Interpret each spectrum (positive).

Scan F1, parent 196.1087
{196.1092, 999} = C9H14N3O2+ (precursor)
{179.1185, 260}
{179.0819, 572} = C9H11N2O2+ (NH3 lost)
{178.1226, 36}
{178.0859, 63}
{177.1031, 147}
{167.1178, 36}
{165.1035, 63}
{164.0706, 39}
{155.0818, 38} = C7H11N2O2+ (C2H3N lost)
{152.0719, 32} = C8H10NO2+ (CH4N2 lost)
{151.1230, 52}
{151.0869, 630} = C8H11N2O+ (CH3NO lost)
{150.0913, 42}
{149.1076, 41}
{139.0869, 135} = C7H11N2O+ (C2H3NO lost)
{138.0558, 31} = C7H8NO2+ (C2H6N2 lost)
{137.0715, 78} = C7H9N2O+ (C2H5NO lost)
{136.0762, 56} = C8H10NO+ (CH4N2O lost)
{135.0921, 67} = C8H11N2+ (CH3NO2 lost)
{131.9521, 35}
{126.9726, 32}
{125.0713, 588} = C6H9N2O+ (C3H5NO lost)
{124.0395, 33} = C6H6NO2+ (C3H8N2 lost)
{123.0917, 42}
{114.8421, 29}
{112.0763, 31} = C6H10NO+ (C3H4N2O lost)
{110.0602, 31} = C6H8NO+ (C3H6N2O lost)
{109.0763, 34} = C6H9N2+ (C3H5NO2 lost)
{98.0605, 30} = C5H8NO+ (C4H6N2O lost)
{89.0600, 27}
{84.0810, 36} = C5H10N+
{84.0446, 36} = C4H6NO+
{83.0605, 31} = C4H7N2+
{72.0811, 69} = C4H10N+
{70.0656, 93} = C4H8N+
Call: Ion formula probably C9H14N3O2+. tR 0.8 min.

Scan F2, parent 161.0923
{161.0923, 574} = C6H13N2O3+ (precursor)
{142.0867, 69}
{133.0766, 43}
{132.9698, 25}
{129.0662, 999} = C5H9N2O2+ (CH4O lost)
{119.9607, 74}
{118.0865, 25}
{116.0712, 41} = C5H10NO2+ (CH3NO lost)
{115.0949, 31}
{114.9658, 38}
{114.9574, 21}
{114.0916, 186}
{114.0427, 44}
{113.9633, 26}
{104.0704, 25}
{102.0552, 493} = C4H8NO2+ (C2H5NO lost)
{101.9501, 158}
{101.0791, 21}
{100.0756, 74} = C5H10NO+ (CH3NO2 lost)
{95.1064, 28}
{95.0608, 29}
{87.1001, 26}
{86.0966, 30}
{86.0601, 85} = C4H8NO+ (C2H5NO2 lost)
{84.9599, 46}
{82.0653, 27}
{72.0812, 68} = C4H10N+ (C2H3NO3 lost)
{72.0448, 98} = C3H6NO+ (C3H7NO2 lost)
{71.0693, 20}
{58.0655, 35}
{58.0295, 24}
Call: Likely formula C6H12N2O3 ([M+H]+, ion C6H13N2O3+). tR 0.8 min.

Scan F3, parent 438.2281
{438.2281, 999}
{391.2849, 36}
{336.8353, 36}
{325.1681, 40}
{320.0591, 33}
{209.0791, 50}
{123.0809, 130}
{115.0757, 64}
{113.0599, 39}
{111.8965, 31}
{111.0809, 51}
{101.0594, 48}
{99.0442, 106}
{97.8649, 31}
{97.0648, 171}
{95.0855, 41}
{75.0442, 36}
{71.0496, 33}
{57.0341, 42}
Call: Tentative formulas, best first: C26H32NO5+ 0.80. If right, neutral C26H31NO5, [M+H]+. Assuming C26H32NO5+: fragments: 115.0757 C6H11O2+, 113.0599 C6H9O2+, 111.0809 C7H11O+, 101.0594 C5H9O2+, 99.0442 C5H7O2+, 97.0648 C6H9O+, 95.0855 C7H11+, 75.0442 C3H7O2+, 71.0496 C4H7O+, 57.0341 C3H5O+. tR 3.6 min.

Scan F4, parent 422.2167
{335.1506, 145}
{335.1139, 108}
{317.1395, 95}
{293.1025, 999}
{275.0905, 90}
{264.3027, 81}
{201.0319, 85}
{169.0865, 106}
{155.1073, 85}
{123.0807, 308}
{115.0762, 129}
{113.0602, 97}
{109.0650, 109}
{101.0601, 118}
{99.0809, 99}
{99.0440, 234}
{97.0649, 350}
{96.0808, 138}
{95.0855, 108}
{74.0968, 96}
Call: By mass alone: 169.0865 C9H13O3+, 155.1073 C9H15O2+, 113.0602 C6H9O2+, 109.0650 C7H9O+, 101.0601 C5H9O2+, 99.0809 C6H11O+, 99.0440 C5H7O2+, 97.0649 C6H9O+, 96.0808 C6H10N+, 95.0855 C7H11+, 74.0968 C4H12N+. Tentative formulas, best first: C22H32NO7+ 0.24. tR 4.8 min.

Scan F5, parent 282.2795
{282.2798, 999} = C18H36NO+ (precursor)
{264.2688, 218} = C18H34N+ (H2O lost)
{252.2700, 266} = C17H34N+ (CH2O lost)
{209.0791, 50}
{187.1479, 32}
{149.1326, 36} = C11H17+
{137.0972, 35} = C9H13O+
{135.1168, 55} = C10H15+
{123.1171, 41} = C9H15+
{123.0807, 54}
{121.1014, 107} = C9H13+
{115.0760, 33}
{114.0834, 28}
{111.0445, 41}
{109.1012, 95} = C8H13+
{97.1013, 45} = C7H13+
{97.0650, 61} = C6H9O+
{96.0811, 28} = C6H10N+
{95.0859, 131} = C7H11+
{93.0701, 41} = C7H9+
{83.0857, 102} = C6H11+
{82.0654, 32} = C5H8N+
{81.0702, 109} = C6H9+
{79.0547, 40} = C6H7+
{71.0859, 46} = C5H11+
{71.0496, 37} = C4H7O+
{69.0702, 132} = C5H9+
{67.0547, 66} = C5H7+
{60.0449, 32} = C2H6NO+
{57.0704, 83} = C4H9+
{56.0500, 101} = C3H6N+
Call: Tentatively 3-aminooctadec-5-ene-1,4-diol, CCCCCCCCCCCCC=CC(O)C(N)CCO or a related isomer (C18H37NO2, [M+H-H2O]+). tR 5.2 min.

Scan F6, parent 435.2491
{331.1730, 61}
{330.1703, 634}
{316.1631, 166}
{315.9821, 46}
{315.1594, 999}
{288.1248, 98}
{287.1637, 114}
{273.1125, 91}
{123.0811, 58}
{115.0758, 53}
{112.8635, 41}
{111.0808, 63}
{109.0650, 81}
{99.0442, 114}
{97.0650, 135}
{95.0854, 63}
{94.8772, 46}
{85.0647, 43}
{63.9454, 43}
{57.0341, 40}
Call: By mass alone: 115.0758 C6H11O2+, 111.0808 C7H11O+, 109.0650 C7H9O+, 99.0442 C5H7O2+, 97.0650 C6H9O+, 95.0854 C7H11+. Tentative formulas, best first: C23H35N2O6+ 0.22. tR 5.6 min.

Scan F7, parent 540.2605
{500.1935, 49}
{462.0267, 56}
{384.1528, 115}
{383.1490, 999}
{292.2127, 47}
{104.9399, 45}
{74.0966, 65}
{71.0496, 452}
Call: Tentative formulas, best first: C30H38NO8+ 0.59. Assuming C30H38NO8+: peaks explained: 383.1490 C22H23O6+, 292.2127 C14H30NO5+, 74.0966 C4H12N+, 71.0496 C4H7O+. tR 5.6 min.

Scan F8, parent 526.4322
{289.1456, 45}
{268.7046, 41}
{247.1328, 138}
{235.2334, 46}
{219.1388, 178} = C14H19O2+
{177.1119, 60}
{177.0918, 119} = C11H13O2+
{157.0997, 43}
{134.0896, 82}
{133.0862, 604}
{90.0634, 61}
{89.0599, 999}
{73.0489, 41}
Call: Tentatively CCCCCCCCCCCCCOCCOCCOCCOCCOCCOCCOCCO or a related isomer (C27H56O8, [M+NH4]+). Likely class: Organooxygen compounds. This scan alone may not settle the call. tR 6.7 min.
Possible structures for C27H56O8 [M+NH4]+ (probability): CCCCCCCCCCCCCOCCOCCOCCOCCOCCOCCOCCO (0.65); CC(C)CCCCCCCCCCOCCOCCOCCOCCOCCOCCOCCO (0.03); other (0.32)

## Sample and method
Source: Homo sapiens
Acquired on: Q Exactive
Run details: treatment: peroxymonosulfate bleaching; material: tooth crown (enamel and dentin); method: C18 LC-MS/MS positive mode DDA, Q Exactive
Project: phase 3 300 human teeth samples
